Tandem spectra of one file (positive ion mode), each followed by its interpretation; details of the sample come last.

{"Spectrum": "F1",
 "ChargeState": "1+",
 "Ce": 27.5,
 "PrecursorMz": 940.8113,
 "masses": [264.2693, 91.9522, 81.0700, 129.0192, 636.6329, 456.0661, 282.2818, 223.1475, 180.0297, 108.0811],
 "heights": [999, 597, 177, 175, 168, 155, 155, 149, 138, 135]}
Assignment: Low-mass fragments fit 108.0811 C7H10N+, 81.0700 C6H9+. Formula: undetermined. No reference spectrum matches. It comes off at 1222 s.

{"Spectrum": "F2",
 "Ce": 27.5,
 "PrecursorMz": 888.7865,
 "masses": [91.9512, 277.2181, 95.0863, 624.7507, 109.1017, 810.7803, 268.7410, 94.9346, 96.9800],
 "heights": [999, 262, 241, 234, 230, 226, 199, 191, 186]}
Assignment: Best ion formula, uncertain: C56H104NO6+. What was isolated is the M+2 isotope of that ion. It comes off at 1222 s.

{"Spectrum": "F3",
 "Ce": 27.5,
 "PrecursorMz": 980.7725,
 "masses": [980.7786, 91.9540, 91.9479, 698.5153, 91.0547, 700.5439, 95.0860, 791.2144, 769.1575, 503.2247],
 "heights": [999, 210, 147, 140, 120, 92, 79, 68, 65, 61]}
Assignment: Best ion formula, uncertain: C63H104NaO6+. What was isolated is the M+1 isotope of that ion. It comes off at 1222 s.

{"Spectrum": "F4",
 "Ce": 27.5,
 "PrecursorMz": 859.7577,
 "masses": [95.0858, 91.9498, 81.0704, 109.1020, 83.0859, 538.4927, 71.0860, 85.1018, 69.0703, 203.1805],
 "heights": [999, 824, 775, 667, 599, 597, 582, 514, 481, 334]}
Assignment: Best ion formula, uncertain: C54H100NO6+. What was isolated is the M+1 isotope of that ion. It comes off at 1227 s.

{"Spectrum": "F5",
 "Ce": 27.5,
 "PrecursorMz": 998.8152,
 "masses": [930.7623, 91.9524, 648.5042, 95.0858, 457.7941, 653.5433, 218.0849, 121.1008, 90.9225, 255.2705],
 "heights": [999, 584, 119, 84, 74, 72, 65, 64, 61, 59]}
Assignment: Composition C65H108NO6+; not identified further. A better scan would help confirm this. The spectrum may be mixed. It comes off at 1238 s.
Peaks:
930.7623 C60H100NO6+
648.5042 C42H66NO4+
255.2705 C17H35O+
121.1008 C9H13+
95.0858 C7H11+

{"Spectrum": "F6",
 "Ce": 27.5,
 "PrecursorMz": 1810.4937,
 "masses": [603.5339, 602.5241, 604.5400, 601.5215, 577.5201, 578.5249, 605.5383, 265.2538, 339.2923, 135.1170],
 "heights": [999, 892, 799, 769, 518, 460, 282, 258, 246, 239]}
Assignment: Best ion formula, uncertain: C118H201O12+. This ion alone may not settle the call. Some main peaks are unassigned, so the spectrum may be mixed. It comes off at 1242 s.

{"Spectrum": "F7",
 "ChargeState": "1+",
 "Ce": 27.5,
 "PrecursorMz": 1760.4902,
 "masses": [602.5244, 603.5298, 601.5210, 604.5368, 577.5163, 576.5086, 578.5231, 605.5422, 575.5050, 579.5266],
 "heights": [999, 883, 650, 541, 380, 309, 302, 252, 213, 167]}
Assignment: Composition C112H200NaO12+; not identified further. This ion alone may not settle the call. Some main peaks are unassigned, so the spectrum may be mixed. It comes off at 1244 s.

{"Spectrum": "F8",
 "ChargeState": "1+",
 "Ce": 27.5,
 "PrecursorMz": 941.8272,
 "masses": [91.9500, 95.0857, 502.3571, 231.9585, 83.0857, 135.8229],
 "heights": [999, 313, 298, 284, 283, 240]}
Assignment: Composition C59H109N2O6+; not identified further. This ion alone may not settle the call. Some main peaks are unassigned, so the spectrum may be mixed. It comes off at 1246 s.

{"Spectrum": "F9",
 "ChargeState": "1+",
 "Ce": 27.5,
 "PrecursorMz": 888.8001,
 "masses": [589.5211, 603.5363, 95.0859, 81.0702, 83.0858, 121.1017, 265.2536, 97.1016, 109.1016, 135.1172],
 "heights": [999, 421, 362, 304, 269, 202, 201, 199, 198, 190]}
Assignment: Best ion formula, uncertain: C56H104NO6+. It comes off at 1253 s.

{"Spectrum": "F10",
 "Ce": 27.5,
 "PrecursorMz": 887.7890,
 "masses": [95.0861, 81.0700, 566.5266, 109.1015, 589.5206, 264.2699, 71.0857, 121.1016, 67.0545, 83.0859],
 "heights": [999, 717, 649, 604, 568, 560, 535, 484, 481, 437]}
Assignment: Composition C56H104NO6+; not identified further. Class: Glycerolipids. What was isolated is the M+1 isotope of that ion. It comes off at 1254 s.

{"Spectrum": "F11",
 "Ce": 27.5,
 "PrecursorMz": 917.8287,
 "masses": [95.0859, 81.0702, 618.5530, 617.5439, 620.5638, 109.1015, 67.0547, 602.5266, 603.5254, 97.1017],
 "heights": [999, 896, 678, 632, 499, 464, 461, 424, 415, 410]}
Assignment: Low-mass fragments fit 109.1015 C8H13+, 97.1017 C7H13+, 95.0859 C7H11+, 81.0702 C6H9+, 67.0547 C5H7+. Formula: undetermined. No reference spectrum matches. It comes off at 1259 s.

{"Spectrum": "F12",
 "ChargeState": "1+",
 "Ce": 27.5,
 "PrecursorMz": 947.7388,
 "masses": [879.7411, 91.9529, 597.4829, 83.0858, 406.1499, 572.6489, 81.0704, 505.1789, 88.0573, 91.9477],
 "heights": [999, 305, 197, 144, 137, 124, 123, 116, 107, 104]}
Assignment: Best ion formula, uncertain: C59H104KO6+. This ion alone may not settle the call. It comes off at 1259 s.

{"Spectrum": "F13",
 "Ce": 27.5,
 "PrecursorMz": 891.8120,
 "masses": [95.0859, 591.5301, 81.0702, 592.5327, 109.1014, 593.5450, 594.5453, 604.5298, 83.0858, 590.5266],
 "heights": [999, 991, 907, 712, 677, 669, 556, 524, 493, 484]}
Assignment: Composition C56H108NO6+; not identified further. Class: Glycerolipids. What was isolated is the M+1 isotope of that ion. It comes off at 1261 s.

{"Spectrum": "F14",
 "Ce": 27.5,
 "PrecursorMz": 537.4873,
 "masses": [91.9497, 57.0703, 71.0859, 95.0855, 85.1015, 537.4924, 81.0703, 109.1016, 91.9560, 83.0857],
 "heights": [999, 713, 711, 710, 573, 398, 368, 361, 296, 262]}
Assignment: Composition C34H65O4+; not identified further. A better scan would help confirm this. It comes off at 1261 s.
Peaks:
537.4924 C34H65O4+ (precursor)
109.1016 C8H13+
95.0855 C7H11+
85.1015 C6H13+
83.0857 C6H11+
81.0703 C6H9+
71.0859 C5H11+
57.0703 C4H9+

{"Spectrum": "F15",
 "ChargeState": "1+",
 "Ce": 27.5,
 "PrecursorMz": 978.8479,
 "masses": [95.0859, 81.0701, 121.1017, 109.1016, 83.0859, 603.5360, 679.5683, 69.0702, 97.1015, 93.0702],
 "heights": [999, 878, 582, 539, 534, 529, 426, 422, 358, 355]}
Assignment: Best ion formula, uncertain: C63H110NO6+. It comes off at 1263 s.

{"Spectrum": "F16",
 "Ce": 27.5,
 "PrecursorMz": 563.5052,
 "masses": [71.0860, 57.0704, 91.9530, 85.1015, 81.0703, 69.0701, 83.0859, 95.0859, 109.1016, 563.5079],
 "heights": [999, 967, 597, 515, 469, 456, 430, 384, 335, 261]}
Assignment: Best ion formula, uncertain: C36H67O4+. It comes off at 1264 s.
Peaks:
563.5079 C36H67O4+ (precursor)
109.1016 C8H13+
95.0859 C7H11+
85.1015 C6H13+
83.0859 C6H11+
81.0703 C6H9+
71.0860 C5H11+
69.0701 C5H9+
57.0704 C4H9+

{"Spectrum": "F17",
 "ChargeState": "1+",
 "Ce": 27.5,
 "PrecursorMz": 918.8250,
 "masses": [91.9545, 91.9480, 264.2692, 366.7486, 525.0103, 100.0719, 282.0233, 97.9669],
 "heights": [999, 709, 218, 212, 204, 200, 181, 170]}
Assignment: Best ion formula, uncertain: C58H110NO6+. What was isolated is the M+2 isotope of that ion. It comes off at 1266 s.

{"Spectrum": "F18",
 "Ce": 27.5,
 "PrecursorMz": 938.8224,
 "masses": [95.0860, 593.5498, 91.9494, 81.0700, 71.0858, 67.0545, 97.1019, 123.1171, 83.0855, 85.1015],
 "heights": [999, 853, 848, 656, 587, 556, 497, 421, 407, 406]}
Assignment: Composition C60H108NO6+; not identified further. A better scan would help confirm this. It comes off at 1266 s.
Peaks:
593.5498 C38H73O4+
123.1171 C9H15+
97.1019 C7H13+
95.0860 C7H11+
85.1015 C6H13+
83.0855 C6H11+
81.0700 C6H9+
71.0858 C5H11+
67.0545 C5H7+

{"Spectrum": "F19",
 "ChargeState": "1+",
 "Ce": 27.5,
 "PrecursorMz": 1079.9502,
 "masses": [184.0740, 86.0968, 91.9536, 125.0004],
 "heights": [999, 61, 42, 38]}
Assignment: Best ion formula, uncertain: C65H128N2O7P+. It comes off at 1277 s.
Peaks:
184.0740 C5H15NO4P+
86.0968 C5H12N+

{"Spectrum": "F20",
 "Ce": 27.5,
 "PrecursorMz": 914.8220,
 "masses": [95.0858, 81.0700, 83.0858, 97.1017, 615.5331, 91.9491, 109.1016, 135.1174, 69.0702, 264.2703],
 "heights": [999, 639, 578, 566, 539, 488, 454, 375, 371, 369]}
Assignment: Best ion formula, uncertain: C58H108NO6+. It comes off at 1280 s.
Peaks:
615.5331 C40H71O4+
264.2703 C18H34N+
135.1174 C10H15+
109.1016 C8H13+
97.1017 C7H13+
95.0858 C7H11+
83.0858 C6H11+
81.0700 C6H9+
69.0702 C5H9+

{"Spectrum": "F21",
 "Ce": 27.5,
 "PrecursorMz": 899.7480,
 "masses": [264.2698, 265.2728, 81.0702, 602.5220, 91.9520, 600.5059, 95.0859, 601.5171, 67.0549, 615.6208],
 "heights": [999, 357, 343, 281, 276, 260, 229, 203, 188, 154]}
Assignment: Best ion formula, uncertain: C55H104KO6+. This ion alone may not settle the call. It comes off at 1286 s.

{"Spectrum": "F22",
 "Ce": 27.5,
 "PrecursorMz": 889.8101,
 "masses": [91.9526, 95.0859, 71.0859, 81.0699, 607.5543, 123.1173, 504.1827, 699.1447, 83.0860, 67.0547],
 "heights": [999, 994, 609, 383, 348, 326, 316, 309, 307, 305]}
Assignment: Best ion formula, uncertain: C57H107O6+. What was isolated is the M+2 isotope of that ion. It comes off at 1286 s.

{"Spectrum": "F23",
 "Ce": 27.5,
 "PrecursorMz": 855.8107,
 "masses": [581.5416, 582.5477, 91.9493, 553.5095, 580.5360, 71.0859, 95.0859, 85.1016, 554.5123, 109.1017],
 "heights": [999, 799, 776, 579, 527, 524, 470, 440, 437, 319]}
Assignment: Best ion formula, uncertain: C52H107N2O6+. This ion alone may not settle the call. It comes off at 1288 s.
Peaks:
582.5477 C36H72NO4+
554.5123 C34H68NO4+
109.1017 C8H13+
95.0859 C7H11+
85.1016 C6H13+
71.0859 C5H11+

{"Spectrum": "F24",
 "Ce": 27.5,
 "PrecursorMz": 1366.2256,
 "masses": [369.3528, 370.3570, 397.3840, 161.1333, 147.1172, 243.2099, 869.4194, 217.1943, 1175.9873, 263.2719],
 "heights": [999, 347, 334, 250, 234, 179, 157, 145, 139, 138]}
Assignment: Low-mass fragments fit 161.1333 C12H17+, 147.1172 C11H15+. Formula: undetermined. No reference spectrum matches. It comes off at 1288 s.

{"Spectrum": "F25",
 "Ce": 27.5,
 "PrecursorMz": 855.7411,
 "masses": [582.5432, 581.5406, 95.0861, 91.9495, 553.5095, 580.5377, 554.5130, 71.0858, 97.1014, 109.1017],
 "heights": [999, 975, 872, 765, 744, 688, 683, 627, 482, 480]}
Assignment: Composition C55H99O6+; not identified further. A better scan would help confirm this. The spectrum may be mixed. It comes off at 1289 s.

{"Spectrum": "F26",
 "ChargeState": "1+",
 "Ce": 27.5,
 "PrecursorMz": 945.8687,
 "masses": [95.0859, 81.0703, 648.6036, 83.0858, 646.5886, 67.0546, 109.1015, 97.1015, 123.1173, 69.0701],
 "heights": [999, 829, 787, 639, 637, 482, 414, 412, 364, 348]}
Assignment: Composition C60H114NO6+; not identified further. What was isolated is the M+1 isotope of that ion. It comes off at 1291 s.

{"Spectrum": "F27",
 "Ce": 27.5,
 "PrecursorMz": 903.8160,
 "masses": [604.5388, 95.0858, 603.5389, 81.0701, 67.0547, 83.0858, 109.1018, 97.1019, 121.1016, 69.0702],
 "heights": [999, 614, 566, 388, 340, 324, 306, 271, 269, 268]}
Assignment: Composition C57H108NO6+; not identified further. What was isolated is the M+1 isotope of that ion. It comes off at 1291 s.

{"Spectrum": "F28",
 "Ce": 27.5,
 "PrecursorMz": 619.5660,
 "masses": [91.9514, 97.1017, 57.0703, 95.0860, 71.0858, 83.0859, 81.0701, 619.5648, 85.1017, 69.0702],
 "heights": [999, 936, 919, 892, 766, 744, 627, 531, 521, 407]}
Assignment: Composition C40H75O4+; not identified further. It comes off at 1294 s.
Peaks:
619.5648 C40H75O4+ (precursor)
97.1017 C7H13+
95.0860 C7H11+
85.1017 C6H13+
83.0859 C6H11+
81.0701 C6H9+
71.0858 C5H11+
69.0702 C5H9+
57.0703 C4H9+

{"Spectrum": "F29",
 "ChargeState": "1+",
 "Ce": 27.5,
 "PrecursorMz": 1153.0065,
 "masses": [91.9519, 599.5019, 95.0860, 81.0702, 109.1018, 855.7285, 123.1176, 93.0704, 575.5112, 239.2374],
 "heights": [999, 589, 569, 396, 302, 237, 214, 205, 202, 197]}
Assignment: Low-mass fragments fit 123.1176 C9H15+, 109.1018 C8H13+, 95.0860 C7H11+, 93.0704 C7H9+, 81.0702 C6H9+. Formula: undetermined. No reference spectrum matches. It comes off at 1297 s.

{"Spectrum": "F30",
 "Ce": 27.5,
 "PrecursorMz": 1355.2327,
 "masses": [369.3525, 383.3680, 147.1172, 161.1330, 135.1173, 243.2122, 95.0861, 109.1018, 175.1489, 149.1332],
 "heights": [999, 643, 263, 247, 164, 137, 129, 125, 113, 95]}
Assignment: Low-mass fragments fit 161.1330 C12H17+, 149.1332 C11H17+, 147.1172 C11H15+, 135.1173 C10H15+, 109.1018 C8H13+, 95.0861 C7H11+. Formula: undetermined. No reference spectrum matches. It comes off at 1302 s.

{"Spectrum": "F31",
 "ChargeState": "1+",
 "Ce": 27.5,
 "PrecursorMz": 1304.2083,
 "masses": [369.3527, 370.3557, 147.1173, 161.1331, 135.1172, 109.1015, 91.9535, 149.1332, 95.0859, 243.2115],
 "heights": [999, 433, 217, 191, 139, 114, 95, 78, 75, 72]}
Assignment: Low-mass fragments fit 161.1331 C12H17+, 149.1332 C11H17+, 147.1173 C11H15+, 135.1172 C10H15+, 109.1015 C8H13+, 95.0859 C7H11+. Formula: undetermined. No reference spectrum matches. It comes off at 1304 s.

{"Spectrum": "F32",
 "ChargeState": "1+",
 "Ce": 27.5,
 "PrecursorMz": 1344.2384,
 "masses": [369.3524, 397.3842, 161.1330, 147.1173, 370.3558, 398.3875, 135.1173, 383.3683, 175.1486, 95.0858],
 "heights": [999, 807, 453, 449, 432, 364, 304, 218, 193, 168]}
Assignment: Low-mass fragments fit 161.1330 C12H17+, 147.1173 C11H15+, 135.1173 C10H15+, 95.0858 C7H11+. Formula: undetermined. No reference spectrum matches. It comes off at 1304 s.

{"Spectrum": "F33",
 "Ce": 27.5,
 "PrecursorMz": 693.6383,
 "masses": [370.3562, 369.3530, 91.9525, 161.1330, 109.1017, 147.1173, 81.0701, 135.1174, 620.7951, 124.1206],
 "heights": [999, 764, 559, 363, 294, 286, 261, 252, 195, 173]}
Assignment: Best ion formula, uncertain: C47H82NO2+. What was isolated is the M+1 isotope of that ion. It comes off at 1305 s.

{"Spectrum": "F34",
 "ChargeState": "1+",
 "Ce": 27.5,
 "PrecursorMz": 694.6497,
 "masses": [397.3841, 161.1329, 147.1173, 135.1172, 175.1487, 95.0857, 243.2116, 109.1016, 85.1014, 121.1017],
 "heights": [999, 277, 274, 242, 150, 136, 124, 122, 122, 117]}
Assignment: Likely SE 29:1/18:2, CCCCCC=CCC=CCCCCCCCC(=O)OC1CCC2(C)C(=CCC3C2CCC2(C)C(C(C)CCC(CC)C(C)C)CCC32)C1 or a close isomer (C47H80O2, [M+NH4]+). It comes off at 1307 s.
Chance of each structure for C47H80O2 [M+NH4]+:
SE 29:1/18:2, CCCCCC=CCC=CCCCCCCCC(=O)OC1CCC2(C)C(=CCC3C2CCC2(C)C(C(C)CCC(CC)C(C)C)CCC32)C1 48%
not listed 52%
Peaks:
397.3841 C29H49+
243.2116 C18H27+
175.1487 C13H19+
161.1329 C12H17+
147.1173 C11H15+
135.1172 C10H15+
121.1017 C9H13+
109.1016 C8H13+
95.0857 C7H11+
85.1014 C6H13+

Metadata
Species: Mus musculus
Acquired on: Thermo Q Exactive Orbitrap
Treatment: vehicle
Medium: control diet
Material: blood plasma
Sample: chromatography: Reversed phase; Thermo Acclaim C30 (150 x 2.1mm,3um); diet: ctrl
Title: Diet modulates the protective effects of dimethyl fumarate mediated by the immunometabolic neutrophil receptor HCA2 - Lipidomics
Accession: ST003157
